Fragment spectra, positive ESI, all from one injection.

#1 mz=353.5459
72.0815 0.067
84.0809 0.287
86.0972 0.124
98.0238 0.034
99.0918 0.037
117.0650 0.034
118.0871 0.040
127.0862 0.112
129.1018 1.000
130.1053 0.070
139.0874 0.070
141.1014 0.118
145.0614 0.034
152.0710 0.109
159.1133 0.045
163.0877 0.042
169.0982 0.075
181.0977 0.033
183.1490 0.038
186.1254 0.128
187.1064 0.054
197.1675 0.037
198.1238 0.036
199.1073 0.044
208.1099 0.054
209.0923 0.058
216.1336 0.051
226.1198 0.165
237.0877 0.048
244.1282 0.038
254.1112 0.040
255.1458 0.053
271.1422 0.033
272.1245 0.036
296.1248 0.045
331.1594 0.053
Small ions: 152.0710 C8H10NO2+, 139.0874 C7H11N2O+, 84.0809 C5H10N+, 72.0815 C4H10N+. Commonly read as 84.0809 (lysine or pipecolate immonium), though other structures fit. RT = 194 s

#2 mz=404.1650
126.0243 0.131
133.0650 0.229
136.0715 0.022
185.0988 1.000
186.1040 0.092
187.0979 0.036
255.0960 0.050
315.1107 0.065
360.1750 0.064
Tentative formulas, best first: C20H26N3O4S+ 0.52. The first would be C20H25N3O4S as [M+H]+. Assuming C20H26N3O4S+: fragments: 360.1750 C19H26N3O2S+, 255.0960 C15H15N2S+, 185.0988 C10H17OS+, 133.0650 C9H9O+. RT = 197 s

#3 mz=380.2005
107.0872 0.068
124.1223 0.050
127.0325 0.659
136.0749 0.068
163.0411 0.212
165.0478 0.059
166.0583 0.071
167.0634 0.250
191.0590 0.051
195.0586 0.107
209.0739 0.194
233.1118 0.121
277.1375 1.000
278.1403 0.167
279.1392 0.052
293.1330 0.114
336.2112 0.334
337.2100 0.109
Tentative formulas, best first: C19H30N3O3S+ 0.59. The first would be C19H29N3O3S as [M+H]+. Assuming C19H30N3O3S+: fragment formulas: 336.2112 C18H30N3OS+, 293.1330 C15H21N2O2S+, 277.1375 C15H21N2OS+, 233.1118 C13H17N2S+, 209.0739 C10H13N2OS+, 195.0586 C9H11N2OS+, 167.0634 C8H11N2S+, 136.0749 C8H10NO+, 127.0325 C5H7N2S+. Precursor loses CO2 to 336.2112. RT = 199 s

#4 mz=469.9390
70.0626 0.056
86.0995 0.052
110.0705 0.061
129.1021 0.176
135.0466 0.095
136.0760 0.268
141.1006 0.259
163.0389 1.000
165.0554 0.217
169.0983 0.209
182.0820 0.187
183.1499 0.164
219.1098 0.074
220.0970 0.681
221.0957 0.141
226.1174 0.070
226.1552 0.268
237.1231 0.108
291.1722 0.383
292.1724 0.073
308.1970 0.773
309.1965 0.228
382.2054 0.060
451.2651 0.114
Small ions: 136.0760 C8H10NO+, 129.1021 C6H13N2O+. Commonly read as 136.0760 (tyrosine immonium), though other structures fit. RT = 200 s

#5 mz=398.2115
86.0958 0.040 C5H12N+
107.0847 0.046 C8H11+
123.1156 0.126
127.0329 0.560 C5H7N2S+
129.0328 0.035
129.0439 0.046 C8H5N2+
136.0759 0.039
163.0408 0.038
166.0593 0.051
167.0642 0.120 C8H11N2S+
168.0661 0.045
181.0783 0.035
183.0584 0.059 C8H11N2OS+
191.0643 0.049 C10H11N2S+
209.0750 0.079 C10H13N2OS+ (C9H19NO3 lost)
233.1109 0.083 C13H17N2S+ (C6H15NO4 lost)
235.1268 0.042 C13H19N2S+ (C6H13NO4 lost)
277.1385 0.245
295.1481 1.000 C15H23N2O2S+ (C4H9NO2 lost)
296.1502 0.126
297.1408 0.039
311.1440 0.087
315.1160 0.046
336.2140 0.095
354.2234 0.328
355.2255 0.056
Best ion formula, uncertain: C19H32N3O4S+. Estimated probability 0.67. RT = 202 s.
Structure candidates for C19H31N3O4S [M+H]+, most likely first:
  COCCNC(=O)CC1c2nc(N)sc2CC2C(C)(CO)C(O)CCC12C, p=17%
  not listed, p=83%

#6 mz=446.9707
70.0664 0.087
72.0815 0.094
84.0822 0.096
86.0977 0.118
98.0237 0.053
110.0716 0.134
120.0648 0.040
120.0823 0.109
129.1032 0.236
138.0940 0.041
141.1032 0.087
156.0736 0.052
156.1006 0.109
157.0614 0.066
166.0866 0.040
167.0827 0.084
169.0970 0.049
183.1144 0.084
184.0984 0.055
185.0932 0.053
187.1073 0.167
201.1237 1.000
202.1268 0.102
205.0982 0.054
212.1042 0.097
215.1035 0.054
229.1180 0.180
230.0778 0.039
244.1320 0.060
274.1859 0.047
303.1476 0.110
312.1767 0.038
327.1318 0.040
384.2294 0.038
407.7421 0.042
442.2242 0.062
Small ions: 157.0614 C6H9N2O3+, 110.0716 C5H8N3+, 98.0237 C4H4NO2+, 72.0815 C4H10N+. RT = 207 s

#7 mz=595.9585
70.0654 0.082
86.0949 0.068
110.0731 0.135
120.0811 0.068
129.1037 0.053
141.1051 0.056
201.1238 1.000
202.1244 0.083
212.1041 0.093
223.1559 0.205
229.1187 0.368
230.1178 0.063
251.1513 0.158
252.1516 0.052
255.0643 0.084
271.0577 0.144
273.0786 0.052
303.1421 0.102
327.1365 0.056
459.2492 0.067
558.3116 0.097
Small ions: 120.0811 C8H10N+, 70.0654 C4H8N+. RT = 208 s

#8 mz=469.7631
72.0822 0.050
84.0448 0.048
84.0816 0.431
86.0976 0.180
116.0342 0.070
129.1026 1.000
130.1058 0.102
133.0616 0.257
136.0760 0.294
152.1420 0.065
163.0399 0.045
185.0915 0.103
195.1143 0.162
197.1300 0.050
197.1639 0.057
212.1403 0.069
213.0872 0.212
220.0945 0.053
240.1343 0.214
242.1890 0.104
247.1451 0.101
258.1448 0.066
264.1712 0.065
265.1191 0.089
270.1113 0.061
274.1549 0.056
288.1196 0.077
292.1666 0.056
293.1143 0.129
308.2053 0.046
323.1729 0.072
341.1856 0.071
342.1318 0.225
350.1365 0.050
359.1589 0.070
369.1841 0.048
Small ions: 136.0760 C8H10NO+, 129.1026 C6H13N2O+, 116.0342 C4H6NO3+. Commonly read as 136.0760 (tyrosine immonium), though other structures fit. RT = 214 s

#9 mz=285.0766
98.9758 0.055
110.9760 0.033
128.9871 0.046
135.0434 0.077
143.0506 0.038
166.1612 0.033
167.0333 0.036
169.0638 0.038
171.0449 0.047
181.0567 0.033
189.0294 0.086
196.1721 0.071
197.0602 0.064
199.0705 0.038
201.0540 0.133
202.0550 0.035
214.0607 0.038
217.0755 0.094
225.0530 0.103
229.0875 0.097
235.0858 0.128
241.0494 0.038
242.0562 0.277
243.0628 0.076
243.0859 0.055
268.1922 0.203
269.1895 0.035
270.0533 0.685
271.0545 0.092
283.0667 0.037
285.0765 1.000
Ion C16H13O5+, likely [M+H]+ of C16H12O5; structure open. RT = 216 s

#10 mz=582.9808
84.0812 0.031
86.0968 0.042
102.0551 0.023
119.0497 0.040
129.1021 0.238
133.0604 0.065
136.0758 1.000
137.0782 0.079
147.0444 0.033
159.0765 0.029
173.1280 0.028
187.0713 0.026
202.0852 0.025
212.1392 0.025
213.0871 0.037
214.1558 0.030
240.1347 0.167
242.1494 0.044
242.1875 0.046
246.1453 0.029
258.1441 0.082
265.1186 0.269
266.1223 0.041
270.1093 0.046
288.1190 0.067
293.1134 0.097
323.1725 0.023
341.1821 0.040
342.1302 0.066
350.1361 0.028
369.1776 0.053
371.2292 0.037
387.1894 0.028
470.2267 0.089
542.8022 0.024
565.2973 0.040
Small ions: 136.0758 C8H10NO+, 129.1021 C6H13N2O+. Commonly read as 136.0758 (tyrosine immonium), though other structures fit. RT = 220 s

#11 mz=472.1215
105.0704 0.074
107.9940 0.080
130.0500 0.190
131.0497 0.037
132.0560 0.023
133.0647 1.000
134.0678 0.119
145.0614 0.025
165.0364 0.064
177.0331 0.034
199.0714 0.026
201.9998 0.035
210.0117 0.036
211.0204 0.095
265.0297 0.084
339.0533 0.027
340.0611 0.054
Small ions: 130.0500 C5H8NO3+, 105.0704 C8H9+. RT = 235 s

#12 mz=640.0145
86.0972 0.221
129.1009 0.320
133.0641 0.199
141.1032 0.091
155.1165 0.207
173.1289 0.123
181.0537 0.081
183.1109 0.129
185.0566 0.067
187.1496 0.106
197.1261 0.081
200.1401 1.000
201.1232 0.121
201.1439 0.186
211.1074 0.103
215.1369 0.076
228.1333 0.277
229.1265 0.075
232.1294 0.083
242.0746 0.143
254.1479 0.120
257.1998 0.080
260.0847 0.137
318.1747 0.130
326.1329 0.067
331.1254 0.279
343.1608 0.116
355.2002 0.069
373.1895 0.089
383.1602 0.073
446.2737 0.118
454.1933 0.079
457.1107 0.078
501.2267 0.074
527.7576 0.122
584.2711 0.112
Small ions: 173.1289 C8H17N2O2+. RT = 242 s

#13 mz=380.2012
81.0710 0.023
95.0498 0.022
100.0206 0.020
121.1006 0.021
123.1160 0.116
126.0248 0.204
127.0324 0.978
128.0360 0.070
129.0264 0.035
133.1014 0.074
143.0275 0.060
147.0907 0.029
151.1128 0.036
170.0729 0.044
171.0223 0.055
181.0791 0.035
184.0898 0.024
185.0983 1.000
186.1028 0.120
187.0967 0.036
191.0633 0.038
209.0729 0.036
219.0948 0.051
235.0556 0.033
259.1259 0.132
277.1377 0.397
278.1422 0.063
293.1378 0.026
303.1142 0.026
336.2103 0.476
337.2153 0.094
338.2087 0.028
Tentative formulas, best first: C19H30N3O3S+ 0.25. Precursor loses CO2 to 336.2103. Small ions: 133.1014 C10H13+. RT = 250 s

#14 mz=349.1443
107.0492 0.118 C7H7O+
121.0650 0.072 C8H9O+
133.0650 0.089 C9H9O+
145.0643 0.025
149.0601 0.031
163.0756 0.033
171.0801 0.042 C12H11O+ (C10H10O3 lost)
209.0609 0.020
210.0681 0.251 C14H10O2+•
211.0740 0.099
223.0759 1.000 C15H11O2+ (C7H10O2 lost)
224.0797 0.173
236.0837 0.023
237.0913 0.515 C16H13O2+ (C6H8O2 lost)
238.0944 0.078
247.1119 0.021
250.0995 0.044
252.0782 0.029
265.0865 0.562 C17H13O3+ (C5H8O lost)
265.1225 0.964 C18H17O2+ (C4H4O2 lost)
266.0900 0.103
266.1259 0.168
267.1302 0.021
279.1019 0.091 C18H15O3+ (C4H6O lost)
307.1333 0.149 C20H19O3+ (C2H2O lost)
308.1356 0.034
Best ion formula, uncertain: C22H21O4+. Estimated probability 0.86. RT = 258 s

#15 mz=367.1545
107.0492 0.329 C7H7O+
121.0648 0.104 C8H9O+
133.0651 0.313 C9H9O+
134.0678 0.028
145.0647 0.241 C10H9O+
146.0687 0.030
149.0594 0.032
157.0658 0.025
159.0808 0.165 C11H11O+
161.0963 0.176 C11H13O+
163.0755 0.029
171.0808 0.114 C12H11O+ (C10H12O4 lost)
189.0910 0.042 C12H13O2+ (C10H10O3 lost)
195.0801 0.025
210.0683 0.174 C14H10O2+•
211.0740 0.078
213.0914 0.261 C14H13O2+ (C8H10O3 lost)
214.0956 0.038
223.0757 0.812 C15H11O2+ (C7H12O3 lost)
224.0798 0.148
237.0913 0.386 C16H13O2+ (C6H10O3 lost)
238.0942 0.062
247.1124 0.023
250.0992 0.028
252.0776 0.024
253.1227 0.025
255.1019 0.027
265.0870 0.697 C17H13O3+ (C5H10O2 lost)
265.1227 1.000 C18H17O2+ (C4H6O3 lost)
266.0910 0.126
266.1258 0.166
267.1293 0.028
279.1030 0.071 C18H15O3+ (C4H8O2 lost)
283.1331 0.051 C18H19O3+ (C4H4O2 lost)
307.1332 0.221 C20H19O3+ (C2H4O2 lost)
308.1364 0.039
Best ion formula, uncertain: C22H23O5+. This ion alone may not settle the call. Estimated probability 0.78. RT = 258 s

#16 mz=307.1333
98.9751 0.044
105.0697 0.118 C8H9+
107.0493 0.068 C7H7O+
116.9850 0.026
121.0658 0.033
133.0650 1.000 C9H9O+ (C11H10O2 lost)
134.0686 0.097
145.0667 0.023
171.0820 0.027
189.0227 0.021
205.0174 0.072
207.0335 0.072
210.0678 0.100
211.0742 0.028
223.0303 0.153
223.0759 0.721 C15H11O2+ (C5H8O lost)
224.0798 0.103
225.0436 0.120
229.0194 0.024
231.0340 0.056
237.0481 0.023
237.0916 0.182 C16H13O2+ (C4H6O lost)
238.0945 0.025
241.0387 0.046
247.0290 0.045
249.0432 0.173
250.0476 0.024
250.1009 0.036
265.0403 0.055
265.0876 0.100
265.1235 0.171 C18H17O2+ (C2H2O lost)
266.1266 0.027
267.0542 0.164
283.0506 0.021
285.0655 0.021
Best ion formula, uncertain: C20H19O3+. Estimated probability 0.54. RT = 258 s

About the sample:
Source given for the study: food metagenome
MS platform: maXis
Method: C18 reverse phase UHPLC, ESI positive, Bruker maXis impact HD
Material: Mushrooms_cooked_from_fresh_NS_as_to_fat_added_in_cooking
Extract: ethanol-water (19:1)
Food category: food_source_fungi
Setting: solid material, frozen
Study: GFOP - Food - Beverage - Data set 1
